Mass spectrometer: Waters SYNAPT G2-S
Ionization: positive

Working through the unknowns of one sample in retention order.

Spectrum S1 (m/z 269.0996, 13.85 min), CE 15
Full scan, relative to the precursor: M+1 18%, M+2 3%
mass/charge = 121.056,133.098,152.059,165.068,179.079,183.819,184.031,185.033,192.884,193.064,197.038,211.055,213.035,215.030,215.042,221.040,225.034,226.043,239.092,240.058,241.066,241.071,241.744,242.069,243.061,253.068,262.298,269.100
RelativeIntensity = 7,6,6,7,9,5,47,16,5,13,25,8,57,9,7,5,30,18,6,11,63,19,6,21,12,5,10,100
label = -,-,-,C13H9+,-,-,-,-,-,C14H9O+,-,C14H11S+,C13H9OS+,-,-,C15H9S+,C14H9OS+,-,-,-,C15H13OS+,-,-,-,-,C16H13OS+,-,C17H17OS+ (precursor)
Result: Tentatively 2,4-Diethyl-thioxanthen-9-one, CCc1cc(CC)c2sc3ccccc3c(=O)c2c1 (C17H16OS, [M+H]+). A better scan would help confirm this. Estimated probability 0.57.
Chance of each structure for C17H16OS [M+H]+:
2,4-Diethyl-thioxanthen-9-one, CCc1cc(CC)c2sc3ccccc3c(=O)c2c1, p=0.57
2,3-diethylthioxanthen-9-one, CCc1cc2sc3ccccc3c(=O)c2cc1CC, p=0.04
none of these, p=0.39

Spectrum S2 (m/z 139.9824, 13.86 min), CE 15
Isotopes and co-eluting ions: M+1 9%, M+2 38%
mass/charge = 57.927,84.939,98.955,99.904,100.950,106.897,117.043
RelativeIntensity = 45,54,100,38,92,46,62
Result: Reads as inorganic or metal-containing ion. A better scan would help confirm this. Estimated probability 0.78.

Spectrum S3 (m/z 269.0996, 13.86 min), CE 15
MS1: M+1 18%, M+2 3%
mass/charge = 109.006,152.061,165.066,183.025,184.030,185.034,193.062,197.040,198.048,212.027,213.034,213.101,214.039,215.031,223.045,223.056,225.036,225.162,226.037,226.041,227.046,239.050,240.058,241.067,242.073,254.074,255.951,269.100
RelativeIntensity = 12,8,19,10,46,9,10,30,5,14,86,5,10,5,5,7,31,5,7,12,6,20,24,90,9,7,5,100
label = -,-,-,C12H7S+,-,-,C14H9O+,C13H9S+,-,-,C13H9OS+,-,-,-,-,C15H11S+,C14H9OS+,-,-,-,-,C15H11OS+,-,C15H13OS+,-,-,-,C17H17OS+ (precursor)
Result: Tentatively 2,4-Diethyl-thioxanthen-9-one, CCc1cc(CC)c2sc3ccccc3c(=O)c2c1 (C17H16OS, [M+H]+). A better scan would help confirm this. Estimated probability 0.57.
Chance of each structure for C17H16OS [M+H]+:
2,4-Diethyl-thioxanthen-9-one, CCc1cc(CC)c2sc3ccccc3c(=O)c2c1, p=0.57
2,3-diethylthioxanthen-9-one, CCc1cc2sc3ccccc3c(=O)c2cc1CC, p=0.04
none of these, p=0.39

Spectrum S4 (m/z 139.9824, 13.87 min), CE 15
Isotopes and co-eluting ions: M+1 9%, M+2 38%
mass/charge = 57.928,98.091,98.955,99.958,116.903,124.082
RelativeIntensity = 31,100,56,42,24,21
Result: Reads as inorganic or metal-containing ion. Estimated probability 0.80.

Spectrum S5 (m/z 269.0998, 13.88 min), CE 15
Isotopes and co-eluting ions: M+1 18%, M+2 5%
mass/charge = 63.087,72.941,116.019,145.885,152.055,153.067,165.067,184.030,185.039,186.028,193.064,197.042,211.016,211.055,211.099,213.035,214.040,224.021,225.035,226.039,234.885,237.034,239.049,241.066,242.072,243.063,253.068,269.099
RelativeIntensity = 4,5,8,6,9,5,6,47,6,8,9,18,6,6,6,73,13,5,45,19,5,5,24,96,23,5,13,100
label = -,-,-,-,-,-,-,-,C12H9S+,-,C14H9O+,C13H9S+,-,C14H11S+,-,C13H9OS+,-,-,C14H9OS+,-,-,-,C15H11OS+,C15H13OS+,-,-,C16H13OS+,C17H17OS+ (precursor)
Result: Tentatively 2,4-Diethyl-thioxanthen-9-one, CCc1cc(CC)c2sc3ccccc3c(=O)c2c1 (C17H16OS, [M+H]+). A better scan would help confirm this. Estimated probability 0.59.
Chance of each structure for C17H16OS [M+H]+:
2,4-Diethyl-thioxanthen-9-one, CCc1cc(CC)c2sc3ccccc3c(=O)c2c1, p=0.59
none of these, p=0.41

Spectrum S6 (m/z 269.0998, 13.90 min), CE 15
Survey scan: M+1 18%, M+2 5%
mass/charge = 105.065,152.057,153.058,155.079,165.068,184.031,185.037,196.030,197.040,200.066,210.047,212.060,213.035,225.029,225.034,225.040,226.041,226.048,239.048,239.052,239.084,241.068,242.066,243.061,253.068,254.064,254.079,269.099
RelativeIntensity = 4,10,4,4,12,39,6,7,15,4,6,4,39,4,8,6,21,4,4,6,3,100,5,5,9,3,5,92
label = -,-,-,-,C13H9+,-,-,-,C13H9S+,-,-,-,C13H9OS+,-,C14H9OS+,-,-,-,-,C15H11OS+,-,C15H13OS+,-,-,C16H13OS+,-,-,C17H17OS+ (precursor)
Result: Tentatively 2,4-Diethyl-thioxanthen-9-one, CCc1cc(CC)c2sc3ccccc3c(=O)c2c1 (C17H16OS, [M+H]+). A better scan would help confirm this. Estimated probability 0.59.
Chance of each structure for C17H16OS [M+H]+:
2,4-Diethyl-thioxanthen-9-one, CCc1cc(CC)c2sc3ccccc3c(=O)c2c1, p=0.59
none of these, p=0.41

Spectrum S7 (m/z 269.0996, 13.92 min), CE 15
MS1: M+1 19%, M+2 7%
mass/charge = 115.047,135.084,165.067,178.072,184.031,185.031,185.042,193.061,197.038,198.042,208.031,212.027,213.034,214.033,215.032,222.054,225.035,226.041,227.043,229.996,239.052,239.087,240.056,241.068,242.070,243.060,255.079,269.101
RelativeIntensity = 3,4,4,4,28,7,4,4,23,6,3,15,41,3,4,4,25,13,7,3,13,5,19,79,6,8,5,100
label = -,-,C13H9+,-,-,-,C12H9S+,-,-,-,-,-,C13H9OS+,-,-,-,C14H9OS+,-,-,-,C15H11OS+,C16H15S+,-,C15H13OS+,-,-,-,C17H17OS+ (precursor)
Result: Tentatively 2,4-Diethyl-thioxanthen-9-one, CCc1cc(CC)c2sc3ccccc3c(=O)c2c1 (C17H16OS, [M+H]+). A better scan would help confirm this. Estimated probability 0.59.
Chance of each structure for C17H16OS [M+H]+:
2,4-Diethyl-thioxanthen-9-one, CCc1cc(CC)c2sc3ccccc3c(=O)c2c1, p=0.59
none of these, p=0.41

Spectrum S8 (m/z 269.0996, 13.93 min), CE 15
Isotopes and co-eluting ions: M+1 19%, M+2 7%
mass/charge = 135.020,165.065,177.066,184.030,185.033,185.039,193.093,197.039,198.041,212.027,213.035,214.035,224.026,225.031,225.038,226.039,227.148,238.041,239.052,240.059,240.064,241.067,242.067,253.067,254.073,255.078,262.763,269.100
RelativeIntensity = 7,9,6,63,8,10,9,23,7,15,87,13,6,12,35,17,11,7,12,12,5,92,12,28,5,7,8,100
label = -,-,-,-,-,C12H9S+,-,C13H9S+,-,-,C13H9OS+,-,-,-,C14H9OS+,-,-,-,C15H11OS+,-,-,C15H13OS+,-,C16H13OS+,-,-,-,C17H17OS+ (precursor)
Result: Tentatively 2,4-Diethyl-thioxanthen-9-one, CCc1cc(CC)c2sc3ccccc3c(=O)c2c1 (C17H16OS, [M+H]+). A better scan would help confirm this. Estimated probability 0.59.
Chance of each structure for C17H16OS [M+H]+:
2,4-Diethyl-thioxanthen-9-one, CCc1cc(CC)c2sc3ccccc3c(=O)c2c1, p=0.59
none of these, p=0.41

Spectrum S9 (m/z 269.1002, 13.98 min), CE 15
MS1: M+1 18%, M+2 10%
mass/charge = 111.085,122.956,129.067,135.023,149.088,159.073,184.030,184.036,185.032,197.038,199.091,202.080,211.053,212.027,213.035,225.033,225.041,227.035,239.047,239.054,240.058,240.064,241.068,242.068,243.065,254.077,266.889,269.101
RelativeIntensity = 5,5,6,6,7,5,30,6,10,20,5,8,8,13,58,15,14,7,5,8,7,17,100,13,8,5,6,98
label = -,-,-,-,-,-,-,-,-,-,-,-,-,-,C13H9OS+,-,-,-,-,C15H11OS+,-,-,C15H13OS+,-,-,-,-,C17H17OS+ (precursor)
Result: Tentatively 2,4-Diethyl-thioxanthen-9-one, CCc1cc(CC)c2sc3ccccc3c(=O)c2c1 (C17H16OS, [M+H]+). A better scan would help confirm this. Estimated probability 0.59.
Chance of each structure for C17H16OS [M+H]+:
2,4-Diethyl-thioxanthen-9-one, CCc1cc(CC)c2sc3ccccc3c(=O)c2c1, p=0.59
none of these, p=0.41

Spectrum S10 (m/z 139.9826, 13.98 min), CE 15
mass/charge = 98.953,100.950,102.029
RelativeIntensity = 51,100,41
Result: Reads as inorganic or metal-containing ion. A better scan would help confirm this. Estimated probability 0.78.

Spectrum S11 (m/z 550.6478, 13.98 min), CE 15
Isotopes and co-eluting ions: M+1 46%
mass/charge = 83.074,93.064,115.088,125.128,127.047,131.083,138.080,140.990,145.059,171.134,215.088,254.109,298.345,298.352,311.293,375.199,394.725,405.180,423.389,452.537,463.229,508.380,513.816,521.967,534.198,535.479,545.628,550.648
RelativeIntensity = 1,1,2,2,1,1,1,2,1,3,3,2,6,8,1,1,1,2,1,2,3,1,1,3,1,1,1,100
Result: Not annotated.

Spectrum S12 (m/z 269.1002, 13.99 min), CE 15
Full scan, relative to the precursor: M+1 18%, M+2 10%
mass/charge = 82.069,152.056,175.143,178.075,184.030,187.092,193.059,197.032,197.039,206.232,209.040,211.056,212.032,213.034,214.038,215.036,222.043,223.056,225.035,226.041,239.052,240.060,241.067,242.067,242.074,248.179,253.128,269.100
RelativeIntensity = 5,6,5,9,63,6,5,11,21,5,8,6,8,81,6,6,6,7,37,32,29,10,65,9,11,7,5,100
label = -,-,-,-,-,-,-,-,C13H9S+,-,C14H9S+,C14H11S+,-,C13H9OS+,-,-,-,C15H11S+,C14H9OS+,-,C15H11OS+,-,C15H13OS+,-,-,-,-,C17H17OS+ (precursor)
Result: Tentatively 2,4-Diethyl-thioxanthen-9-one, CCc1cc(CC)c2sc3ccccc3c(=O)c2c1 (C17H16OS, [M+H]+). A better scan would help confirm this. Estimated probability 0.59.
Chance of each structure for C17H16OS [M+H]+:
2,4-Diethyl-thioxanthen-9-one, CCc1cc(CC)c2sc3ccccc3c(=O)c2c1, p=0.59
none of these, p=0.41

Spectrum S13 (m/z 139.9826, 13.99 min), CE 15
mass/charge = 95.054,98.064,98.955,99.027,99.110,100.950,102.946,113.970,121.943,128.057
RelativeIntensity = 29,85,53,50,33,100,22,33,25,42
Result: Reads as inorganic or metal-containing ion. A better scan would help confirm this. Estimated probability 0.77.

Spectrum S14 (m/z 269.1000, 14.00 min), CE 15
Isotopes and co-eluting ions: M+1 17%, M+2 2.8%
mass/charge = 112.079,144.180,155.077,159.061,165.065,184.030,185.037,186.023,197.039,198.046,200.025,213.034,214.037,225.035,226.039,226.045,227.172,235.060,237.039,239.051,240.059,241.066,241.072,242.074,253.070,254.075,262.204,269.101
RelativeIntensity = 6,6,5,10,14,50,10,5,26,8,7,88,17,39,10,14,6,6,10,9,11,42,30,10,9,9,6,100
label = -,-,-,-,-,-,-,-,C13H9S+,-,-,C13H9OS+,-,C14H9OS+,-,-,-,-,-,C15H11OS+,-,C15H13OS+,-,-,-,-,-,C17H17OS+ (precursor)
Result: Tentatively 2,4-Diethyl-thioxanthen-9-one, CCc1cc(CC)c2sc3ccccc3c(=O)c2c1 (C17H16OS, [M+H]+). A better scan would help confirm this. Estimated probability 0.59.
Chance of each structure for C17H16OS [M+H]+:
2,4-Diethyl-thioxanthen-9-one, CCc1cc(CC)c2sc3ccccc3c(=O)c2c1, p=0.59
none of these, p=0.41

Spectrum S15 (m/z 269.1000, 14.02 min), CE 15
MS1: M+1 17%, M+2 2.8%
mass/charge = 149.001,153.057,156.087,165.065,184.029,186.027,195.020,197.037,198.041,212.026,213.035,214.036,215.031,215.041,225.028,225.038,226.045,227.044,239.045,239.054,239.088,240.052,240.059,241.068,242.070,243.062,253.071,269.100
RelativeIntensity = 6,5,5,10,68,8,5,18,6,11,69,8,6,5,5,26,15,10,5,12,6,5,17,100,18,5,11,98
label = -,-,-,-,-,-,-,-,-,-,C13H9OS+,-,-,-,-,C14H9OS+,-,-,-,C15H11OS+,C16H15S+,-,-,C15H13OS+,-,-,-,C17H17OS+ (precursor)
Result: Tentatively 2,4-Diethyl-thioxanthen-9-one, CCc1cc(CC)c2sc3ccccc3c(=O)c2c1 (C17H16OS, [M+H]+). A better scan would help confirm this. Estimated probability 0.59.
Chance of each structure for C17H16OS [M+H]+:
2,4-Diethyl-thioxanthen-9-one, CCc1cc(CC)c2sc3ccccc3c(=O)c2c1, p=0.59
none of these, p=0.41
